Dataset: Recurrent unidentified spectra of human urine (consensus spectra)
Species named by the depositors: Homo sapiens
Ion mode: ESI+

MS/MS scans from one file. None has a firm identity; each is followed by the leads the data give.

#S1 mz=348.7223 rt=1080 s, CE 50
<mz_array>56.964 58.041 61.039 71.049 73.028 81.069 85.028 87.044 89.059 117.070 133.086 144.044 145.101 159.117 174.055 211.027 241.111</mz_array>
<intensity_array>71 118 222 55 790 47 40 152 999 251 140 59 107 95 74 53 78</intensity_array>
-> Small ions: 133.086 C6H13O3+, 117.070 C9H9+, 89.059 C4H9O2+, 73.028 C3H5O2+. No formula scored well. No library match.

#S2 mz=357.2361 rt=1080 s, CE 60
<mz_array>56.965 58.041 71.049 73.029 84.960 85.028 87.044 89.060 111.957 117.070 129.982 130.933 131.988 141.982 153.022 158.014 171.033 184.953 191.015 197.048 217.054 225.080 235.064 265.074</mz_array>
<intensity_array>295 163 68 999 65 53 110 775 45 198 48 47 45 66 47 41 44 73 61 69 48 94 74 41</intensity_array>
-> Small ions: 117.070 C9H9+, 89.060 C4H9O2+, 87.044 C4H7O2+, 85.028 C4H5O2+, 73.029 C3H5O2+, 71.049 C4H7O+. No formula scored well. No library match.

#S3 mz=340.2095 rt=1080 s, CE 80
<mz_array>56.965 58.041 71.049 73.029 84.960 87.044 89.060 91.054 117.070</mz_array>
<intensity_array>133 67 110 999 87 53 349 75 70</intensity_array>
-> Small ions: 117.070 C9H9+, 91.054 C7H7+, 89.060 C4H9O2+, 87.044 C4H7O2+, 73.029 C3H5O2+, 71.049 C4H7O+. No formula scored well. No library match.

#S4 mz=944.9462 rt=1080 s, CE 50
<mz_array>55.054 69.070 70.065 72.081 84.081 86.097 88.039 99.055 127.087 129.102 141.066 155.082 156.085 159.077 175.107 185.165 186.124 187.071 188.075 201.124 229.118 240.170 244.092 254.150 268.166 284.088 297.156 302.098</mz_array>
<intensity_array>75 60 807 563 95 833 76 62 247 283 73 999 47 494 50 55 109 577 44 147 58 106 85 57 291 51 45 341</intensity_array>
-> Small ions: 159.077 C6H11N2O3+, 155.082 C7H11N2O2+, 141.066 C6H9N2O2+, 129.102 C6H13N2O+, 127.087 C6H11N2O+, 99.055 C4H7N2O+, 88.039 C3H6NO2+, 86.097 C5H12N+, 84.081 C5H10N+, 72.081 C4H10N+, 70.065 C4H8N+, 69.070 C5H9+, 55.054 C4H7+. No formula scored well. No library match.

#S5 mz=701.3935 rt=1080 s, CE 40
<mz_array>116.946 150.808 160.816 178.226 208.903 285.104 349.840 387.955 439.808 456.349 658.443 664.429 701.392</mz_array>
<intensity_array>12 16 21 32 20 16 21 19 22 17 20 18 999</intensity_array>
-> Composition C30H62NaO16+; not identified further. This ion alone may not settle the call.

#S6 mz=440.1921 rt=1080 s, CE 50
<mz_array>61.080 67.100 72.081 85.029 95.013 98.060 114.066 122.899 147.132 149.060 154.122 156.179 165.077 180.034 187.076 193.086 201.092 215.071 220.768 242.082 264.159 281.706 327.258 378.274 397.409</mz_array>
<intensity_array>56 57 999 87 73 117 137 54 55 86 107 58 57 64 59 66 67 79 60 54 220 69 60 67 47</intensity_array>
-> Ion C21H30NO9+, likely [M+H]+ of C21H29NO9; structure open. Likely class: Organooxygen compounds. Estimated probability 0.90.
Assigned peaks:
72.081 = C4H10N+
85.029 = C4H5O2+
95.013 = C5H3O2+
98.060 = C5H8NO+
149.060 = C9H9O2+
154.122 = C9H16NO+
187.076 = C12H11O2+
193.086 = C11H13O3+
201.092 = C13H13O2+
215.071 = C13H11O3+
242.082 = C14H12NO3+ loss of C7H18O6
264.159 = C15H22NO3+ loss of C6H8O6
Ranked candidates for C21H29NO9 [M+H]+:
O=C(O)C1OC(Oc2cc(CCCCC(=O)N3CCCC3)ccc2O)C(O)C(O)C1O (in silico) (0.07)
O=C(O)C1OC(Oc2ccc(CCCCC(=O)N3CCCC3)cc2O)C(O)C(O)C1O (in silico) (0.07)
not listed (0.86)

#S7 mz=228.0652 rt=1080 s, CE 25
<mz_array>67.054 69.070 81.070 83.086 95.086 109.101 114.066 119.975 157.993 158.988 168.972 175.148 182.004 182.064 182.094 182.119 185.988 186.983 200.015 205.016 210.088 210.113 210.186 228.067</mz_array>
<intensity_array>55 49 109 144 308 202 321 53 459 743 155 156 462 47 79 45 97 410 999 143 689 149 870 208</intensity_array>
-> Small ions: 114.066 C4H8N3O+, 81.070 C6H9+, 67.054 C5H7+. No formula scored well. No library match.

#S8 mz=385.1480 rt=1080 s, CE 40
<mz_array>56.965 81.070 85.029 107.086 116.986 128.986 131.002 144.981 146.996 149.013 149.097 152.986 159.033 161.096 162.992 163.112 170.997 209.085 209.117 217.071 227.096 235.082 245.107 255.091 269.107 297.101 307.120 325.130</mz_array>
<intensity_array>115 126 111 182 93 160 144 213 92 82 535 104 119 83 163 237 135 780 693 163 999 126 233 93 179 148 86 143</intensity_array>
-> Best ion formula, uncertain: C16H26NaO9+. A better scan would help confirm this. Some main peaks are unassigned, so the spectrum may be mixed.

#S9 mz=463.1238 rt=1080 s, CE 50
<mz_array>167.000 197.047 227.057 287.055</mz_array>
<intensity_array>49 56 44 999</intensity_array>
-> Best ion formula, uncertain: C22H23O11+. Estimated probability 0.84.
Assigned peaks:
287.055 = C15H11O6+ loss of C7H12O5

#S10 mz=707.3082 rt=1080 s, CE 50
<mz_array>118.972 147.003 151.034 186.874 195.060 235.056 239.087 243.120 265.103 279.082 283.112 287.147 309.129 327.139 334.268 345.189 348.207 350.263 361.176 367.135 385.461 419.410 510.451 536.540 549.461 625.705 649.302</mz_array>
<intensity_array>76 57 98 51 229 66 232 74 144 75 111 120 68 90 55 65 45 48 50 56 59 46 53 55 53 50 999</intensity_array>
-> No formula scored well. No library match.

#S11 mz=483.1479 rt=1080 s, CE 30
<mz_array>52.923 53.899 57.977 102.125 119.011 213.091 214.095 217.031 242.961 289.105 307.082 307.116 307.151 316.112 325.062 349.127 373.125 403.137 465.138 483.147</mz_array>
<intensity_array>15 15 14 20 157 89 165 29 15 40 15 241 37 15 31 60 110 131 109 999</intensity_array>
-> Ion C20H28NaO12+, likely [M+Na]+ of C20H28O12; structure open. A better scan would help confirm this. Estimated probability 0.74.
Assigned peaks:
119.011 = C5H4NaO2+
213.091 = C14H13O2+
217.031 = C6H10NaO7+
242.961 = C4H3O12+
289.105 = C14H18NaO5+ loss of C6H10O7
307.082 = C15H15O7+ loss of C5H13NaO5
307.116 = C14H20NaO6+ loss of C6H8O6
349.127 = C16H22NaO7+ loss of C4H6O5
373.125 = C18H22NaO7+ loss of C2H6O5
403.137 = C19H24NaO8+ loss of CH4O4
465.138 = C20H26NaO11+ loss of H2O
483.147 = precursor

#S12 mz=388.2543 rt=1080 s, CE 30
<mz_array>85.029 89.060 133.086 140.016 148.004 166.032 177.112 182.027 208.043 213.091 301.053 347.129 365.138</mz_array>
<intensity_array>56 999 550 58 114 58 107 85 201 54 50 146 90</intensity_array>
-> Likely Octaethylene glycol, OCCOCCOCCOCCOCCOCCOCCOCCO (C16H34O9, [M+NH4]+). Estimated probability 0.86.
Assigned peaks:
85.029 = C4H5O2+
89.060 = C4H9O2+ from *CCOCCO
133.086 = C6H13O3+ from *CCOCCOCCO
177.112 = C8H17O4+ from *CCOCCOCCOCCO
Ranked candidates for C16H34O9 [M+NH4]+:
Octaethylene glycol, OCCOCCOCCOCCOCCOCCOCCOCCO (0.86)
not listed (0.14)

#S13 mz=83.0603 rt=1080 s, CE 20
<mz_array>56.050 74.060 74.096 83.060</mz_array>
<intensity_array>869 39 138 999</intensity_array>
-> [M+H]+ of C4H6N2; best candidate, uncertain: Fomepizole, Cc1cn[nH]c1. Likely class: Azoles. Estimated probability 0.60.
Assigned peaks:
56.050 = C3H6N+ loss of HCN
83.060 = precursor
Ranked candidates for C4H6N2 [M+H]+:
Fomepizole, Cc1cn[nH]c1 (0.60)
4-methylimidazole, Cc1cnc[nH]1 (0.06)
not listed (0.34)

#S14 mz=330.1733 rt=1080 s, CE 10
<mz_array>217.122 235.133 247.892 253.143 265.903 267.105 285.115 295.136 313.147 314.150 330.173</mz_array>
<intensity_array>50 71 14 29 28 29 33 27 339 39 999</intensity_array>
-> Best ion formula, uncertain: C16H28NO4S+. Estimated probability 0.79.
Assigned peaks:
217.122 = C14H17O2+ loss of C2H11NO2S
235.133 = C14H19O3+ loss of C2H9NOS
253.143 = C14H21O4+ loss of C2H7NS
267.105 = C14H19O3S+ loss of C2H9NO
285.115 = C14H21O4S+ loss of C2H7N
295.136 = C16H23O3S+ loss of H2O + NH3
313.147 = C16H25O4S+ loss of NH3
330.173 = precursor

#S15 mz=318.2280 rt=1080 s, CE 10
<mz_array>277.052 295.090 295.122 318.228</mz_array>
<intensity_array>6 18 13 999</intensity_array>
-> Composition C16H32NO5+; not identified further. A better scan would help confirm this.

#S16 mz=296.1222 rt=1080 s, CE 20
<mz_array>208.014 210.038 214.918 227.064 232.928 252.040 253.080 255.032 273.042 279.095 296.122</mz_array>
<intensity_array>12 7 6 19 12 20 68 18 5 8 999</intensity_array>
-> [M+H]+ of C17H17N3S; best candidate, uncertain: c1ccc2c(c1)N=C(N1CCNCC1)c1ccccc1S2. Estimated probability 0.64.
Assigned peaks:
210.038 = C13H8NS+ loss of C4H10N2
227.064 = C13H11N2S+ loss of C4H7N
253.080 = C15H13N2S+ loss of C2H5N
279.095 = C17H15N2S+ loss of NH3
296.122 = precursor
Ranked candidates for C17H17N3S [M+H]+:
c1ccc2c(c1)N=C(N1CCNCC1)c1ccccc1S2 (0.64)
not listed (0.36)

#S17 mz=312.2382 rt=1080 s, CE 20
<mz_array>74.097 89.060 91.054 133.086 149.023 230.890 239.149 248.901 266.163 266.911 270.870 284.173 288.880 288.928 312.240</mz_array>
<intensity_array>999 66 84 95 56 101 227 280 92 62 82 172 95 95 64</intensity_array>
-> Best ion formula, uncertain: C14H34NO6+. Estimated probability 0.88.
Assigned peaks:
89.060 = C4H9O2+
91.054 = C7H7+
133.086 = C6H13O3+ loss of C8H21NO3
239.149 = C10H23O6+ loss of C4H11N
312.240 = precursor

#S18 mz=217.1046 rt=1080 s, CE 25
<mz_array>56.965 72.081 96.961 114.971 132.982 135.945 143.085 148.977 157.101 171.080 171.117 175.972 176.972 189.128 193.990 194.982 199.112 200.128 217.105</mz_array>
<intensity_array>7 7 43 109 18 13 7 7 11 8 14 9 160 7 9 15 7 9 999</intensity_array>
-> Small ions: 171.117 C13H15+, 157.101 C12H13+. No formula scored well. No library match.

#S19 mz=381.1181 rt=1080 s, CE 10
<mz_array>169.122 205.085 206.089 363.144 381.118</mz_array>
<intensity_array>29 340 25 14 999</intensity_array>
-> Best ion formula, uncertain: C18H21O9+. Estimated probability 0.54.
Assigned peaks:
169.122 = C10H17O2+
205.085 = C12H13O3+ loss of C6H8O6
381.118 = precursor
